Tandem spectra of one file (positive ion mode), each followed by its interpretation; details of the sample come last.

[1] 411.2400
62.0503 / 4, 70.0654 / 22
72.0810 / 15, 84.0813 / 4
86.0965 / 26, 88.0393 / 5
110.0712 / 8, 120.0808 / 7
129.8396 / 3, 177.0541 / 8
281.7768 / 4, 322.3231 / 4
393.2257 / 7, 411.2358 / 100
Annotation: Small ions: 86.0965 C5H12N+, 72.0810 C4H10N+, 70.0654 C4H8N+. Commonly read as 86.0965 (leucine or isoleucine immonium), 70.0654 (proline immonium), though other structures fit. Candidate ion formulas, none certain: C23H31N4O3+, score 0.15. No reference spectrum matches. Retention 214 s.

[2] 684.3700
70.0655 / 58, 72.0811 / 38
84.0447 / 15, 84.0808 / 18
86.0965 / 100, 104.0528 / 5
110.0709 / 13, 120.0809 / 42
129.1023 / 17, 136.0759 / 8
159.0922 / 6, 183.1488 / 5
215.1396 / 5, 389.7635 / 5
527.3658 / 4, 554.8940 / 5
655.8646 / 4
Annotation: Small ions: 120.0809 C8H10N+, 86.0965 C5H12N+, 70.0655 C4H8N+. Commonly read as 120.0809 (phenylalanine immonium), 86.0965 (leucine or isoleucine immonium), 70.0655 (proline immonium), though other structures fit. Formula: undetermined. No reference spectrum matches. Retention 222 s.

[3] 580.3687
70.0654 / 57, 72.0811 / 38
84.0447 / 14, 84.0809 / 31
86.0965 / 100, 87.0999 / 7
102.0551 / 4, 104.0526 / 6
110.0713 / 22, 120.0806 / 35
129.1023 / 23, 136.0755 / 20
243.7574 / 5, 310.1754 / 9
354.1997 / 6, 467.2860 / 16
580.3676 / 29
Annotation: Small ions: 86.0965 C5H12N+, 72.0811 C4H10N+, 70.0654 C4H8N+. Commonly read as 86.0965 (leucine or isoleucine immonium), 70.0654 (proline immonium), though other structures fit. Candidate ion formulas, none certain: C29H50N5O7+, score 0.11. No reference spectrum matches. Retention 217 s.

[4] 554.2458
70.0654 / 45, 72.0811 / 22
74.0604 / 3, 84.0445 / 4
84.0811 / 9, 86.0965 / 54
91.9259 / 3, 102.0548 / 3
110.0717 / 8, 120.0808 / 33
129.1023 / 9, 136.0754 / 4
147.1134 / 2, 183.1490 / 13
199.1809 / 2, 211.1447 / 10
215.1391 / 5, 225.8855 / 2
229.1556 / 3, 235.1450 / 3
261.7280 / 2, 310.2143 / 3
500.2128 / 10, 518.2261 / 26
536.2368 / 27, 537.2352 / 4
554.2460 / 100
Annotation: Neutral losses: H2O to 536.2368, 2 H2O to 518.2261, 3 H2O to 500.2128. Small ions: 120.0808 C8H10N+, 86.0965 C5H12N+, 70.0654 C4H8N+. Commonly read as 120.0808 (phenylalanine immonium), 86.0965 (leucine or isoleucine immonium), 70.0654 (proline immonium), though other structures fit. Candidate ion formulas, none certain: C27H37N3NaO8+, score 0.21. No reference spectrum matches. Retention 219 s.

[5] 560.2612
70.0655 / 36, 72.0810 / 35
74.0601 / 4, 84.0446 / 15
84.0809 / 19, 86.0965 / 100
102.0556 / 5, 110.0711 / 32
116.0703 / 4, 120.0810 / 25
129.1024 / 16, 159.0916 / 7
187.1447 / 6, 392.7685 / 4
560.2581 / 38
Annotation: Small ions: 86.0965 C5H12N+, 72.0810 C4H10N+, 70.0655 C4H8N+. Commonly read as 86.0965 (leucine or isoleucine immonium), 70.0655 (proline immonium), though other structures fit. Formula: undetermined. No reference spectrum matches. Retention 221 s.

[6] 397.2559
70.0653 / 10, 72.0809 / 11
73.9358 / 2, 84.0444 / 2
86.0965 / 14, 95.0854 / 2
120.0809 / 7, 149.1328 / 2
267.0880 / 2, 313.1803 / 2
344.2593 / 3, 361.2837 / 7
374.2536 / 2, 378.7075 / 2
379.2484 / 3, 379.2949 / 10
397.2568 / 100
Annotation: Small ions: 86.0965 C5H12N+, 72.0809 C4H10N+, 70.0653 C4H8N+. Commonly read as 86.0965 (leucine or isoleucine immonium), 70.0653 (proline immonium), though other structures fit. Formula: undetermined. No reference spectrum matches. Retention 216 s.

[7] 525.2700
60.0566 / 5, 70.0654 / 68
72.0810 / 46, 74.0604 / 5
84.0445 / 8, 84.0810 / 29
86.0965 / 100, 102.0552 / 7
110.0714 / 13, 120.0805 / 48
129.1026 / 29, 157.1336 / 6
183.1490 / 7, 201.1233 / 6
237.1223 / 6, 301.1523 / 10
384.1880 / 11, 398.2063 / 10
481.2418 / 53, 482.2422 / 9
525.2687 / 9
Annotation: Main product ions: 481.2418 C24H34N4NaO5+, 120.0805 C8H10N+, 86.0965 C5H12N+, 70.0654 C4H8N+. Tentative composition C26H38N4NaO6+. Retention 218 s.

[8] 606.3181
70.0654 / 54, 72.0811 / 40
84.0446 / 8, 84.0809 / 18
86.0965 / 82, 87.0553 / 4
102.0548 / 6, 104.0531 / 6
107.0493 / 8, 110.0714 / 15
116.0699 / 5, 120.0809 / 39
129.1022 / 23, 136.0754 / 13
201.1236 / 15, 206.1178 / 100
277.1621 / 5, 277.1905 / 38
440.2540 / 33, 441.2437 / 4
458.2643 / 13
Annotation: Small ions: 86.0965 C5H12N+, 72.0811 C4H10N+, 70.0654 C4H8N+. Commonly read as 86.0965 (leucine or isoleucine immonium), 70.0654 (proline immonium), though other structures fit. Formula: undetermined. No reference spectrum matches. Retention 216 s.

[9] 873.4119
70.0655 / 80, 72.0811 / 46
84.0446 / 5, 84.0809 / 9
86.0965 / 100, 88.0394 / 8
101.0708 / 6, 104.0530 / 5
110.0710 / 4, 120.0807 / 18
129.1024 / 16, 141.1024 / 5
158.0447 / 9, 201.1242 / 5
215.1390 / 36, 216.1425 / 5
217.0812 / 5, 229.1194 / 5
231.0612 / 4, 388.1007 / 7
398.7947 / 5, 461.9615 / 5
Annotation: Tentative composition C42H58N8NaO11+. This ion alone may not settle the call. Retention 220 s.

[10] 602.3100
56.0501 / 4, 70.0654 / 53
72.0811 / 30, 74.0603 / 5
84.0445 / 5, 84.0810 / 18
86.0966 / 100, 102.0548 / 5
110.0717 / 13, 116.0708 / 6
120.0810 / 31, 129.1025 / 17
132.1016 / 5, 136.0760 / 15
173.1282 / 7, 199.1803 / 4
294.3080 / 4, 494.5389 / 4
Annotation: Tentative composition C28H48N3O9S+. The call may need more than this one scan. Retention 222 s.

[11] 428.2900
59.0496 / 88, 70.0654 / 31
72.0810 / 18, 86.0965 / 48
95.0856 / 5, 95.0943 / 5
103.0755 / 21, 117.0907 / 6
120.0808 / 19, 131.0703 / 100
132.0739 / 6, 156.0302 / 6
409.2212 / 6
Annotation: Candidate ion formulas, none certain: C25H38N3O3+, score 0.72. Top candidate: [M+H]+ of C25H37N3O3. If C25H38N3O3+: main product ions: 131.0703 C6H11O3+, 86.0965 C5H12N+, 59.0496 C3H7O+. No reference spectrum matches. Retention 219 s.

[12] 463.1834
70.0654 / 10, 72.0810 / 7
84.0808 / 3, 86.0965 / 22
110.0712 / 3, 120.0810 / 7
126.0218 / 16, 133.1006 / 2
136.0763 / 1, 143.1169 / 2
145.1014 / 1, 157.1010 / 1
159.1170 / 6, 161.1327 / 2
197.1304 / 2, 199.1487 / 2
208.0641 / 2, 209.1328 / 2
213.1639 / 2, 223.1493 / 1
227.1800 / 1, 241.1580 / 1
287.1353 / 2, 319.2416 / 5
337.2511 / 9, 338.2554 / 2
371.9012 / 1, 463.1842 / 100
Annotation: Tentatively Diferuloyl putrescine, COc1cc(C=CC(=O)NCCCCNC(=O)C=Cc2ccc(O)c(OC)c2)ccc1O (C24H28N2O6, [M+Na]+). Retention 215 s.
Structure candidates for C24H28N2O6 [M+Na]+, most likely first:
  Diferuloyl putrescine, COc1cc(C=CC(=O)NCCCCNC(=O)C=Cc2ccc(O)c(OC)c2)ccc1O 0.63
  COc1ccc(C=CC(=O)NCCCCNC(=O)C=Cc2ccc(OC)c(O)c2)cc1O 0.05
  other 0.32

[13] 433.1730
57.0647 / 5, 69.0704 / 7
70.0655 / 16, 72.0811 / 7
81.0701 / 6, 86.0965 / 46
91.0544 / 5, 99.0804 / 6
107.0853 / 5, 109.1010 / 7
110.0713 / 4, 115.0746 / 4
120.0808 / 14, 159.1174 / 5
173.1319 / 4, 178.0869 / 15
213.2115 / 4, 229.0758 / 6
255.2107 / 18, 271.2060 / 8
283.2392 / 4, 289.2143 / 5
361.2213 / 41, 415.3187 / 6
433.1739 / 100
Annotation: Tentative composition C23H26N2NaO5+. This scan alone may not settle the call. Retention 218 s.

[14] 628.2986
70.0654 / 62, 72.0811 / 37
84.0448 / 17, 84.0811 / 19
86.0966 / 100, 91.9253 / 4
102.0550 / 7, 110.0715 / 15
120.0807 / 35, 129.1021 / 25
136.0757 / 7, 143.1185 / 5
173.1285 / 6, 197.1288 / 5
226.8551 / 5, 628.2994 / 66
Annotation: Small ions: 86.0966 C5H12N+, 72.0811 C4H10N+, 70.0654 C4H8N+. Commonly read as 86.0966 (leucine or isoleucine immonium), 70.0654 (proline immonium), though other structures fit. Formula: undetermined. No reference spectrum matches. Retention 215 s.

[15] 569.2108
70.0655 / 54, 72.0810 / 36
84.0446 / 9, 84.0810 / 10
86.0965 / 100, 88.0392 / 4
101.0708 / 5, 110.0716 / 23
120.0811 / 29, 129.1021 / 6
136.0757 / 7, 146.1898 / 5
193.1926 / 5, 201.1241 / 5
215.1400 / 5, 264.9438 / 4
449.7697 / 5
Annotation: Small ions: 86.0965 C5H12N+, 72.0810 C4H10N+, 70.0655 C4H8N+. Commonly read as 86.0965 (leucine or isoleucine immonium), 70.0655 (proline immonium), though other structures fit. Formula: undetermined. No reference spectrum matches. Retention 221 s.

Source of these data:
Species: Mus musculus
MS platform: Q Exactive
Sample: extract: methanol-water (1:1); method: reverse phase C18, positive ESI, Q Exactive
Project: ABX 3D Mouse Plates 1-16
Repository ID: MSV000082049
